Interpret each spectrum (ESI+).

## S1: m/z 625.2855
tall [over 25%]: 445.3134 [C22H46NaO7+] 527.3188 [C26H48NaO9+]
medium [5 to 25%]: 89.0597 [C4H9O2+] 446.3162 528.3228 545.3287 [C26H50NaO10+]
short [up to 5%]: 79.0543 87.0440 93.0698 105.0697 131.0854 133.0858 143.0855 171.1166 305.1566 387.1617 499.3234 625.2778
Annotation?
Ion C26H50NaO13S+, likely [M+Na]+ of C26H50O13S; structure open. Another ion of the same compound would help confirm this. It comes off at 315 s.

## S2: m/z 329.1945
tall [over 25%]: 79.0543 [C6H7+] 81.0700 [C6H9+] 93.0698 [C7H9+] 107.0854 [C8H11+] 121.1011 [C9H13+] 149.1324 [C11H17+]
medium [5 to 25%]: 55.0547 [C4H7+] 67.0545 [C5H7+] 69.0701 [C5H9+] 83.0856 [C6H11+] 85.0649 [C5H9O+] 89.0596 [C4H9O2+] 91.0541 [C7H7+] 95.0854 [C7H11+] 109.1012 [C8H13+] 150.1358
short [up to 5%]: 71.0494 [C4H7O+] 133.0853
What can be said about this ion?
Ion C17H29O6+, likely [M+H]+ of C17H28O6; structure open. Class: Carboxylic acids and derivatives. It comes off at 322 s.

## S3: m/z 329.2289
tall [over 25%]: 79.0543 [C6H7+] 81.0700 [C6H9+] 93.0698 [C7H9+] 107.0854 [C8H11+] 121.1011 [C9H13+] 149.1324 [C11H17+] 329.2293 [C16H34NaO5+ precursor]
medium [5 to 25%]: 67.0545 [C5H7+] 69.0702 [C5H9+] 83.0855 [C6H11+] 85.0648 [C5H9O+] 89.0597 [C4H9O2+] 95.0854 [C7H11+]
short [up to 5%]: 55.0547 [C4H7+] 91.0542 [C7H7+] 109.1011 [C8H13+] 150.1362 209.1539 [C13H21O2+]
Annotation?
[M+Na]+ of C16H34O5; best candidate, uncertain: CCCCCCCCOCCOCCOCCOCCO. Class: Organooxygen compounds. Another ion of the same compound would help confirm this. It comes off at 320 s.

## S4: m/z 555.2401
tall [over 25%]: 117.0697 [C9H9+] 131.0854 [C10H11+] 145.1010 [C11H13+] 173.1324 [C13H17+] 495.2188 [C23H36NaO10+] 555.2396 [C25H40NaO12+ precursor]
medium [5 to 25%]: 67.0545 [C5H7+] 79.0543 [C6H7+] 81.0699 [C6H9+] 91.0541 [C7H7+] 93.0698 [C7H9+] 95.0854 [C7H11+] 105.0697 [C8H9+] 107.0854 [C8H11+] 119.0854 [C9H11+] 174.1357 375.1768 [C19H28NaO6+] 435.1970 [C21H32NaO8+]
What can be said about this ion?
Tentative composition C25H40NaO12+. Another ion of the same compound would help confirm this. It comes off at 317 s.

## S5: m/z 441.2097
tall [over 25%]: 69.0338 [C4H5O+] 79.0544 [C6H7+] 89.0597 [C4H9O2+] 95.0854 [C7H11+] 171.1379 [C10H19O2+] 172.1416 229.1431 [C12H21O4+] 381.1871 [C18H30NaO7+] 395.1395 441.2087 [C20H34NaO9+ precursor]
medium [5 to 25%]: 57.0703 [C4H9+] 67.0545 [C5H7+] 81.0699 [C6H9+] 105.0700 [C8H9+] 109.1013 [C8H13+] 121.1012 [C9H13+] 133.0860 391.1454
Identity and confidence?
Ion C20H34NaO9+, likely [M+Na]+ of C20H34O9; structure open. It comes off at 314 s.

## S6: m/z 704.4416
tall [over 25%]: 171.1378 [C10H19O2+]
medium [5 to 25%]: 87.0441 [C4H7O2+] 89.0597 [C4H9O2+] 103.0389 [C4H7O3+] 133.0858
short [up to 5%]: 57.0703 67.0546 73.0286 73.0651 81.0701 90.0634 131.0705 131.0856 172.1412 177.1121 [C8H17O4+] 387.1517 405.1621 [C14H29O13+] 447.3468
Which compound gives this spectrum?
[M+NH4]+ of C32H62O15; best candidate, uncertain: CCCCCCCC(=O)OCCOCCOCCOCCOCCOCCOCCOCCOCCOCCOCCOCC(=O)O. Class: Carboxylic acids and derivatives. It comes off at 318 s.
Candidates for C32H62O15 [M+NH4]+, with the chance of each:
- CCCCCCCC(=O)OCCOCCOCCOCCOCCOCCOCCOCCOCCOCCOCCOCC(=O)O (0.54)
- CCCCCCCC(=O)OCCOC(=O)COCCOCCOCCOCCOCCOCCOCCOCCOCCOCCO (in silico) (0.03)
- other (0.43)

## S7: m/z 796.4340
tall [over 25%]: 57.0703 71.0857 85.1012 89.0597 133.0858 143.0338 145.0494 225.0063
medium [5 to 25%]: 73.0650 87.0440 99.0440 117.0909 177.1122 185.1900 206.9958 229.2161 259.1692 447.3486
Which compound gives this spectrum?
Low-mass fragments fit 99.0440 C5H7O2+, 89.0597 C4H9O2+, 87.0440 C4H7O2+, 85.1012 C6H13+, 73.0650 C4H9O+, 71.0857 C5H11+, 57.0703 C4H9+. It comes off at 319 s.

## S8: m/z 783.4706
tall [over 25%]: 79.0545 [C6H7+] 87.0440 [C4H7O2+] 89.0597 [C4H9O2+] 91.0542 [C7H7+] 131.0854 [C10H11+] 133.0861 429.2350 [C18H37O11+] 447.2411 783.4700 [C36H72NaO16+ precursor]
medium [5 to 25%]: 67.0545 [C5H7+] 81.0336 [C5H5O+] 93.0697 [C7H9+] 95.0491 [C6H7O+] 105.0697 [C8H9+] 117.0697 [C9H9+] 133.1013 147.1167 [C11H15+] 177.1119 [C8H17O4+]
Which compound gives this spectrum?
[M+Na]+ of C36H72O16; best candidate, uncertain: CCCCCCCC(=O)OCCOCCOCCOCCOCCOCCOCCOCCOCCOCCOCCOCCOCCOCCO. Class: Fatty Acyls. Another ion of the same compound would help confirm this. It comes off at 317 s.

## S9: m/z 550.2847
tall [over 25%]: 131.0854 [C10H11+] 173.1324 [C13H17+]
medium [5 to 25%]: 67.0545 [C5H7+] 79.0543 [C6H7+] 91.0541 [C7H7+] 93.0698 [C7H9+] 95.0854 [C7H11+] 105.0698 [C8H9+] 107.0854 [C8H11+] 117.0697 [C9H9+] 119.0854 [C9H11+] 145.1011 [C11H13+] 174.1357 233.1534 [C15H21O2+]
short [up to 5%]: 69.0701 81.0700 [C6H9+] 129.0697 191.1429
Which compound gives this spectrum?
Ion C25H44NO12+, likely [M+NH4]+ of C25H40O12; structure open. It comes off at 319 s.

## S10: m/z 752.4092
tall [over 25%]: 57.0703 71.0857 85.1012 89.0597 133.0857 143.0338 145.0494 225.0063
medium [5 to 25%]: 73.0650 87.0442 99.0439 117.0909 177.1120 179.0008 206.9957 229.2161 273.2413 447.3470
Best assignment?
Low-mass fragments fit 117.0909 C6H13O2+, 89.0597 C4H9O2+, 87.0442 C4H7O2+, 85.1012 C6H13+, 73.0650 C4H9O+, 71.0857 C5H11+, 57.0703 C4H9+. It comes off at 319 s.

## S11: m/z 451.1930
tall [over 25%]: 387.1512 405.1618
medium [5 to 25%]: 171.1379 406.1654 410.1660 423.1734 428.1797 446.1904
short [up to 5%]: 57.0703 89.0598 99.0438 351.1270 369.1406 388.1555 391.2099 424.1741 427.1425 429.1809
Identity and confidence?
Tentative composition C21H32NaO9+. Another ion of the same compound would help confirm this. Some main peaks are unassigned, so the spectrum may be mixed. It comes off at 320 s.

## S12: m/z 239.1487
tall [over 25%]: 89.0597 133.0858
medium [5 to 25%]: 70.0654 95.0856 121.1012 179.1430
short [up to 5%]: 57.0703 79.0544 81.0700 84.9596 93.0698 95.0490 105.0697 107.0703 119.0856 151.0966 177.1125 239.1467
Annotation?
Low-mass fragments fit 89.0597 C4H9O2+, 70.0654 C4H8N+. It comes off at 318 s.

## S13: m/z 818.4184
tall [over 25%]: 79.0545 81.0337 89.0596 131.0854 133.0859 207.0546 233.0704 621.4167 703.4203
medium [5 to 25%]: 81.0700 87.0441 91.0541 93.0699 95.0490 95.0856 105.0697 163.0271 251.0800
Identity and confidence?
Low-mass fragments fit 131.0854 C10H11+, 105.0697 C8H9+, 95.0856 C7H11+, 93.0699 C7H9+, 91.0541 C7H7+, 89.0596 C4H9O2+, 87.0441 C4H7O2+, 81.0700 C6H9+, 81.0337 C5H5O+, 79.0545 C6H7+. It comes off at 320 s.

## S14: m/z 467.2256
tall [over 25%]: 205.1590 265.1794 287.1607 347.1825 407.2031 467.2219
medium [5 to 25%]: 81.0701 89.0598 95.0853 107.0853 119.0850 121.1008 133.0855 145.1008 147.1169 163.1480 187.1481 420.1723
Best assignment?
Low-mass fragments fit 163.1480 C12H19+, 147.1169 C11H15+, 145.1008 C11H13+, 121.1008 C9H13+, 119.0850 C9H11+, 107.0853 C8H11+, 95.0853 C7H11+, 89.0598 C4H9O2+, 81.0701 C6H9+. Formula candidates: C22H36NaO9+ (96% of fragment height). It comes off at 324 s.

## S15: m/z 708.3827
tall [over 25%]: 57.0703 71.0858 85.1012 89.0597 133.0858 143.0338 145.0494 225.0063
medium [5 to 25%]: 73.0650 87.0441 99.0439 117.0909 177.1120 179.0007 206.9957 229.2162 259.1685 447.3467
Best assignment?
Low-mass fragments fit 117.0909 C6H13O2+, 99.0439 C5H7O2+, 89.0597 C4H9O2+, 87.0441 C4H7O2+, 85.1012 C6H13+, 73.0650 C4H9O+, 71.0858 C5H11+, 57.0703 C4H9+. It comes off at 318 s.

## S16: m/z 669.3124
tall [over 25%]: 489.3393 [C24H50NaO8+] 571.3451 [C28H52NaO10+]
medium [5 to 25%]: 89.0596 [C4H9O2+] 490.3423 572.3481 589.3564 [C28H54NaO11+]
short [up to 5%]: 81.0699 87.0440 133.0860 177.1118 199.1327 215.1280 287.1461 343.1331 349.1818 357.1458 543.3469 590.3596
What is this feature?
Tentative composition C28H54NaO14S+. It comes off at 316 s.

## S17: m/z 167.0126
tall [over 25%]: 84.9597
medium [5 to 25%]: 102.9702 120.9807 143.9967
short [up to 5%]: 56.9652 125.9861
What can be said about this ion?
Reads as inorganic or metal-containing ion. It comes off at 317 s.

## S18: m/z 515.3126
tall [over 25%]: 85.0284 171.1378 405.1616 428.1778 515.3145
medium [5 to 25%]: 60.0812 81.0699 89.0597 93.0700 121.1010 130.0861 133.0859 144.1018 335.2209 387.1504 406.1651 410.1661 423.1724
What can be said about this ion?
Low-mass fragments fit 144.1018 C7H14NO2+, 130.0861 C6H12NO2+, 121.1010 C9H13+, 93.0700 C7H9+, 89.0597 C4H9O2+, 85.0284 C4H5O2+, 81.0699 C6H9+, 60.0812 C3H10N+. It comes off at 321 s.

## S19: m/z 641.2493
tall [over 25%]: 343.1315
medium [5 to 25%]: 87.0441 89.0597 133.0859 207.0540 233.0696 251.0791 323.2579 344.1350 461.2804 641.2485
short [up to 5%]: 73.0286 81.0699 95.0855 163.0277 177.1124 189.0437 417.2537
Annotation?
Low-mass fragments fit 89.0597 C4H9O2+, 87.0441 C4H7O2+. It comes off at 316 s.

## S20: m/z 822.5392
tall [over 25%]: 89.0596 [C4H9O2+ (*CCOCCO)] 171.1378 [C10H19O2+ (*CCOC(=O)CCCCCCC)]
medium [5 to 25%]: 87.0440 [C4H7O2+] 133.0857 172.1412
short [up to 5%]: 57.0703 [C4H9+ (*CCCC)] 67.0545 79.0544 81.0336 81.0699 83.0491 91.0541 95.0490 95.0852 117.0908 177.1123 215.1648 447.3472
Which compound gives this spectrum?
[M+NH4]+ of C38H76O17, probably CCCCCCCC(=O)OCCOCCOCCOCCOCCOCCOCCOCCOCCOCCOCCOCCOCCOCCOCCO. Class: Fatty Acyls. It comes off at 318 s.
Candidates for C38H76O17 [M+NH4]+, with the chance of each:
- CCCCCCCC(=O)OCCOCCOCCOCCOCCOCCOCCOCCOCCOCCOCCOCCOCCOCCOCCO (0.72)
- CCCCC(CC)C(=O)OCCOCCOCCOCCOCCOCCOCCOCCOCCOCCOCCOCCOCCOCCOCCO (0.04)
- other (0.24)

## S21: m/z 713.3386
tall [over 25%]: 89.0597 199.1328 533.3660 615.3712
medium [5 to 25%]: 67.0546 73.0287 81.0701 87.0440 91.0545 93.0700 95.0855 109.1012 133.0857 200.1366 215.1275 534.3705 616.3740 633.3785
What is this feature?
Low-mass fragments fit 109.1012 C8H13+, 95.0855 C7H11+, 93.0700 C7H9+, 91.0545 C7H7+, 89.0597 C4H9O2+, 87.0440 C4H7O2+, 81.0701 C6H9+, 73.0287 C3H5O2+, 67.0546 C5H7+. It comes off at 319 s.

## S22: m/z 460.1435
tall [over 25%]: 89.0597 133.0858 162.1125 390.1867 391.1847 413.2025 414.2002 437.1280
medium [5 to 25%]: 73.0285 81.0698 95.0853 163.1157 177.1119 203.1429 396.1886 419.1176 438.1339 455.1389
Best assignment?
Low-mass fragments fit 162.1125 C7H16NO3+, 95.0853 C7H11+, 89.0597 C4H9O2+, 81.0698 C6H9+, 73.0285 C3H5O2+. It comes off at 323 s.

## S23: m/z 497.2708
tall [over 25%]: 497.2723 [C24H42NaO9+ precursor]
medium [5 to 25%]: 81.0699 [C6H9+] 89.0597 [C4H9O2+] 93.0697 [C7H9+] 95.0853 [C7H11+] 109.1012 [C8H13+] 119.0855 [C9H11+] 121.1012 [C9H13+] 133.0855 171.1376 [C10H19O2+] 175.1479 [C13H19+] 317.2090 [C18H30NaO3+] 377.2310 437.2582
short [up to 5%]: 99.0807 [C6H11O+] 107.0857 [C8H11+] 133.1016 377.1905
Best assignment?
Ion C24H42NaO9+, likely [M+Na]+ of C24H42O9; structure open. This scan alone may not settle the call. It comes off at 324 s.

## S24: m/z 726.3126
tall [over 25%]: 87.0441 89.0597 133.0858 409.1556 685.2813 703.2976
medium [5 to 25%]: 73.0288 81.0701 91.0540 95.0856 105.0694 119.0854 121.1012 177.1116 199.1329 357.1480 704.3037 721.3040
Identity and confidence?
Low-mass fragments fit 121.1012 C9H13+, 119.0854 C9H11+, 105.0694 C8H9+, 95.0856 C7H11+, 91.0540 C7H7+, 89.0597 C4H9O2+, 87.0441 C4H7O2+, 81.0701 C6H9+, 73.0288 C3H5O2+. It comes off at 324 s.

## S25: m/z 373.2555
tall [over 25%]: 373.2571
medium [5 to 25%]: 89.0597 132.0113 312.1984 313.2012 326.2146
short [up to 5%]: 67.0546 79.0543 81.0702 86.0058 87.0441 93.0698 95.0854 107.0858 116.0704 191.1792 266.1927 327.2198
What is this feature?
The ion is C18H38NaO6+. Another ion of the same compound would help confirm this. It comes off at 322 s.

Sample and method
Source: Homo sapiens
Mass spectrometer: Q Exactive
Study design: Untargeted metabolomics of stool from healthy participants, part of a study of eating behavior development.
This injection: clinical group: healthy; method: C18 RP-UHPLC, Q Exactive, positive mode; extract: ethanol-water (9:1); material: stool
Data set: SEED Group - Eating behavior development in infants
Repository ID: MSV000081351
